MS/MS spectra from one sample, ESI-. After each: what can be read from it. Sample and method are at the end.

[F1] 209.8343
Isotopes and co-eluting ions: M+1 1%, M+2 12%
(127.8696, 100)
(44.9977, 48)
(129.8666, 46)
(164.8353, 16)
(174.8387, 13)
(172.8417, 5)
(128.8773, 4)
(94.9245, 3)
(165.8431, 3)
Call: Likely inorganic or metal-containing ion. Estimated probability 0.80. Elutes at 70 s. CE 35.

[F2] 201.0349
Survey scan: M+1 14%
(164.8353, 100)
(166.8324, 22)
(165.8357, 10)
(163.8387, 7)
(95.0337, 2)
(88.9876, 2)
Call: Likely inorganic or metal-containing ion. Estimated probability 0.80. Elutes at 71 s. CE 35.

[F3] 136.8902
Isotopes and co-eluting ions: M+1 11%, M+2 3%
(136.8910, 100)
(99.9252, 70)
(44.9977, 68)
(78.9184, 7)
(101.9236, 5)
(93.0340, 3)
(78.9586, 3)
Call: Likely inorganic or metal-containing ion. Estimated probability 0.80. Elutes at 72 s. CE 35.

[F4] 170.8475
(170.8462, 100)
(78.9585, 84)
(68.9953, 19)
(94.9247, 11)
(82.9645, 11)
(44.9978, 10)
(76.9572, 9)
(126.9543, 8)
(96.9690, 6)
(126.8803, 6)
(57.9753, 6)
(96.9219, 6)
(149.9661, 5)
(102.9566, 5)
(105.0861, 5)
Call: Likely inorganic or metal-containing ion. Estimated probability 0.80. Elutes at 72 s. CE 35.

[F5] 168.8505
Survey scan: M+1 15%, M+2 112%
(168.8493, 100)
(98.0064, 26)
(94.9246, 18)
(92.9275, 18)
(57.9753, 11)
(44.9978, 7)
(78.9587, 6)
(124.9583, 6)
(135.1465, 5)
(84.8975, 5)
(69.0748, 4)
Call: Likely inorganic or metal-containing ion. Estimated probability 0.80. Elutes at 73 s. CE 35.

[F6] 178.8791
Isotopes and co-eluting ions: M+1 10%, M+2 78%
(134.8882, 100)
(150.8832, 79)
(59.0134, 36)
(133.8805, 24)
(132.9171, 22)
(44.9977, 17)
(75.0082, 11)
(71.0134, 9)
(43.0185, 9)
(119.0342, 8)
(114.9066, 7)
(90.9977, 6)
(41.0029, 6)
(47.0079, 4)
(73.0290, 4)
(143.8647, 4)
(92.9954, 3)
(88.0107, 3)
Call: Likely inorganic or metal-containing ion. This scan alone may not settle the call. Estimated probability 0.78. Elutes at 77 s. CE 35.

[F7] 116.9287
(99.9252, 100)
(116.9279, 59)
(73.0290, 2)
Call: Likely inorganic or metal-containing ion. This scan alone may not settle the call. Estimated probability 0.78. Elutes at 78 s. CE 35.

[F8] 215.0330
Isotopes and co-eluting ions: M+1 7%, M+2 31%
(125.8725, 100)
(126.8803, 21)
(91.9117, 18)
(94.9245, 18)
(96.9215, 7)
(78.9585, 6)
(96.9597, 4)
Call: Likely inorganic or metal-containing ion. Estimated probability 0.80. Elutes at 78 s. CE 35.

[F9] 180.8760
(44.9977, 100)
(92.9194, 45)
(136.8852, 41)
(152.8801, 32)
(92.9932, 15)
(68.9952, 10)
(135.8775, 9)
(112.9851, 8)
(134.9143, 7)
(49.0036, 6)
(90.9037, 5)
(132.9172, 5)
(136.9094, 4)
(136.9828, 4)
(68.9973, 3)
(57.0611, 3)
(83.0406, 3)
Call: Losses from the precursor: CO to 152.8801, CO2 to 136.8852. Elutes at 79 s. CE 35.

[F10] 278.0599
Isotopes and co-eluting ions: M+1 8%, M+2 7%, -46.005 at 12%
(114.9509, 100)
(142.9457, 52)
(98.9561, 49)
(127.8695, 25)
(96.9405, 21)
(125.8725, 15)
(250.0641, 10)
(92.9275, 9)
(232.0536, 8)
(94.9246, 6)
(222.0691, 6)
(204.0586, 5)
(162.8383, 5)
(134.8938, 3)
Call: Likely inorganic or metal-containing ion. Estimated probability 0.80. Elutes at 82 s. CE 35.

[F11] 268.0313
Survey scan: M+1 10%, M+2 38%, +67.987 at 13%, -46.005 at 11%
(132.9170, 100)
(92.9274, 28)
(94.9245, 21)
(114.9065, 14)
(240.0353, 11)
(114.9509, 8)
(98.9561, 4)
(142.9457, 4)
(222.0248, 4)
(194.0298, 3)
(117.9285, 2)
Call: Likely inorganic or metal-containing ion. Estimated probability 0.80. Elutes at 82 s. CE 35.

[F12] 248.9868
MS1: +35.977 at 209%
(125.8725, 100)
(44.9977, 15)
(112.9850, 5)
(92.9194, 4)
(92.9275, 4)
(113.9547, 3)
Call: Likely inorganic or metal-containing ion. Estimated probability 0.80. Elutes at 82 s. CE 35.

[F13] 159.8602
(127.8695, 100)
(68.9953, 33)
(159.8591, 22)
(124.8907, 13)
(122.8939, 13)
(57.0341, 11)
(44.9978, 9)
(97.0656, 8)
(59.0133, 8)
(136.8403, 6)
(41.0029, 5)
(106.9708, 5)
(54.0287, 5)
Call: Likely inorganic or metal-containing ion. Estimated probability 0.80. Elutes at 83 s. CE 35.

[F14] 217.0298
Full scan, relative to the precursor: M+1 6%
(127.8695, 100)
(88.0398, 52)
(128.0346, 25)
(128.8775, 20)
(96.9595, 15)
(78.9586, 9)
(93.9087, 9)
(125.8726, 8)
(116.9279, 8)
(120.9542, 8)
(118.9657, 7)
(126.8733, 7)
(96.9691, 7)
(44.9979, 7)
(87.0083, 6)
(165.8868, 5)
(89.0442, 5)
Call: Likely inorganic or metal-containing ion. Estimated probability 0.80. Elutes at 83 s. CE 35.

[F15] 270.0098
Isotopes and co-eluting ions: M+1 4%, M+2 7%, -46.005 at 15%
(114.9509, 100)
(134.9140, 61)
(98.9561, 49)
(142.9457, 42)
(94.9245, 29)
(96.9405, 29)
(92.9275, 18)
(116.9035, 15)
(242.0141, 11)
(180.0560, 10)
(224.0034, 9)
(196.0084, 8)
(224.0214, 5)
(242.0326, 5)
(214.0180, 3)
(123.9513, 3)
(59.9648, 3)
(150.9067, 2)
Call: Likely inorganic or metal-containing ion. Estimated probability 0.80. Elutes at 84 s. CE 35.

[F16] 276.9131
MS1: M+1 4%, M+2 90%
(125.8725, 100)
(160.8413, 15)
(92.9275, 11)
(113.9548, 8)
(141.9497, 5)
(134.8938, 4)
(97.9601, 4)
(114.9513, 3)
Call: Likely inorganic or metal-containing ion. Estimated probability 0.80. Elutes at 85 s. CE 35.

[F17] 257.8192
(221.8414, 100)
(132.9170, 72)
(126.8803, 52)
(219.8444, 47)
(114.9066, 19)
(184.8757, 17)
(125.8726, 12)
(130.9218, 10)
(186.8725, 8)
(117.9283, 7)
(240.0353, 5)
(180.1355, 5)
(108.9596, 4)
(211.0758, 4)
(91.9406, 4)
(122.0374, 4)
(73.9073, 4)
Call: Likely inorganic or metal-containing ion. Estimated probability 0.80. Elutes at 85 s. CE 35.

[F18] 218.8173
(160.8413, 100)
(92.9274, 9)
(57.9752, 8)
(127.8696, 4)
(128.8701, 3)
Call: Likely inorganic or metal-containing ion. Estimated probability 0.80. Elutes at 86 s. CE 35.

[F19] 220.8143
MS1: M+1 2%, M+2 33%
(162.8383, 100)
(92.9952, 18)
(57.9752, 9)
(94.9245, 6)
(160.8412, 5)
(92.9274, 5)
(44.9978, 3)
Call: Likely inorganic or metal-containing ion. Estimated probability 0.80. Elutes at 86 s. CE 35.

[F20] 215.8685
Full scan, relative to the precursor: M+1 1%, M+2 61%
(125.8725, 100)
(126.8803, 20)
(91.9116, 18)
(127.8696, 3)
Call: Likely inorganic or metal-containing ion. Estimated probability 0.80. Elutes at 86 s. CE 35.

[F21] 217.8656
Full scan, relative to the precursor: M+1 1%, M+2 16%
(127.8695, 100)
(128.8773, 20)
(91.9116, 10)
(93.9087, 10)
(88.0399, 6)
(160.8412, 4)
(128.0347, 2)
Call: Likely inorganic or metal-containing ion. Estimated probability 0.80. Elutes at 87 s. CE 35.

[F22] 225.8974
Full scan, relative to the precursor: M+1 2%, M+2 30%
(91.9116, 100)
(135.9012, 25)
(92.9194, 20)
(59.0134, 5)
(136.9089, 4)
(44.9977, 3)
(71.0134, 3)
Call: Likely inorganic or metal-containing ion. Estimated probability 0.80. Elutes at 87 s. CE 35.

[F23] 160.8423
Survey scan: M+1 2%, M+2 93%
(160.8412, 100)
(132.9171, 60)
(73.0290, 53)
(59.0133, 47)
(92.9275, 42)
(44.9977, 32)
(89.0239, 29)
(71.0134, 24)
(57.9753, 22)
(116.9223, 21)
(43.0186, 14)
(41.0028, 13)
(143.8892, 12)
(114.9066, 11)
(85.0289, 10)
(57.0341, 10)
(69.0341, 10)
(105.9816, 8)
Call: No confident match or formula. Elutes at 88 s. CE 35.

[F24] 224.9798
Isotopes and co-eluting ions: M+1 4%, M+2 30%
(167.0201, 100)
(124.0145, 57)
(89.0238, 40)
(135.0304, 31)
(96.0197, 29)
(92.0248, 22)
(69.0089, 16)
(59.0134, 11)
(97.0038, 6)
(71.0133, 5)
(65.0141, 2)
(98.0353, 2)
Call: Unassigned. Elutes at 89 s. CE 35.

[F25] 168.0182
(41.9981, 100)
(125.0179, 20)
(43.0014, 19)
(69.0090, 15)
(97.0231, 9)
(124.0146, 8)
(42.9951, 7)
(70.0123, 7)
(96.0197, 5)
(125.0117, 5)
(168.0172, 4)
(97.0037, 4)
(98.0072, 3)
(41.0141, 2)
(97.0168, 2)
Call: Unknown. The spectrum may be mixed. Elutes at 90 s. CE 35.

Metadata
Organism: Homo sapiens
Acquired on: Thermo Orbitrap Fusion Lumos Tribrid
Material: bone marrow serum
Treatment: CD19 CAR T cell therapy
Clinical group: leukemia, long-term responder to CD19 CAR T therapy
Method: reversed-phase negative
Time: day 28 after CAR T infusion
Run details: sample source: Bone marrow serum
Dataset: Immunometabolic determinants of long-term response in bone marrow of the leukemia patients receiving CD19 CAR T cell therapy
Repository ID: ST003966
